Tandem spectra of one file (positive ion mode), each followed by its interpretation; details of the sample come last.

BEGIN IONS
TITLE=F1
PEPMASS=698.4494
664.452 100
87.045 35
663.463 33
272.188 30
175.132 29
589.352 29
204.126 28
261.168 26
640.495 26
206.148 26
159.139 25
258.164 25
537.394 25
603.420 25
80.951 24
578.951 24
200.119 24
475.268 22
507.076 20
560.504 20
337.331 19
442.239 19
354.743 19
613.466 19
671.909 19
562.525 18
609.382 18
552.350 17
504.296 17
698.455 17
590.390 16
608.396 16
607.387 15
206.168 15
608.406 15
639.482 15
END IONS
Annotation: Mass differences fit C3H9NO2 to 607.387. Small ions: 159.139 C9H19O2+, 87.045 C4H7O2+. RT 12.9 min.

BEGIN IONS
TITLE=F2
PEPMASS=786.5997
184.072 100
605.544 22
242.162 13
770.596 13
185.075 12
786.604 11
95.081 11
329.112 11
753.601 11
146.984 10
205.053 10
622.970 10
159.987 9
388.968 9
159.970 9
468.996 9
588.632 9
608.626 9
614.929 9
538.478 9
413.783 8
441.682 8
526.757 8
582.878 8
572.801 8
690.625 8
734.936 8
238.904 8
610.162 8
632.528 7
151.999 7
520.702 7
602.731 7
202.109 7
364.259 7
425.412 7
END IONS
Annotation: Ion formula probably C44H85NO8P+. Class: Glycerophospholipids. Confidence 0.76. RT 13.4 min.
Peaks: 146.984 C4H4O4P+; 184.072 C5H15NO4P+; 202.109 C9H16NO4+; 329.112 C15H22O6P+; 364.259 C18H39NO4P+; 425.412 C31H53+; 632.528 C39H70NO5+ loss of C5H15O3P; 786.604 C44H85NO8P+ (precursor)

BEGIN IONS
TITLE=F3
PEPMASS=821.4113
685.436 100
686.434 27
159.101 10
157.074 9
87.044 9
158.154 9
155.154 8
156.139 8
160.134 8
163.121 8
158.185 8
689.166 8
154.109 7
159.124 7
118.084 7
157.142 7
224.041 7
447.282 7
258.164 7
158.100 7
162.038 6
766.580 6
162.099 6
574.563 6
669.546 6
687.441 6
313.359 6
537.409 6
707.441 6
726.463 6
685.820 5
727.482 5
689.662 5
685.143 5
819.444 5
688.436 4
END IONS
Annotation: Small ions: 155.154 C9H19N2+, 87.044 C4H7O2+. RT 12.9 min.

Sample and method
Species named by the depositors: Homo sapiens
MS platform: maXis
Preparation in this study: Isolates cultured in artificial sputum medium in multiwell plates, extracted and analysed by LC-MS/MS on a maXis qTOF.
Medium: artificial sputum medium
Material: culture
Data set: CF Strains ASM Media
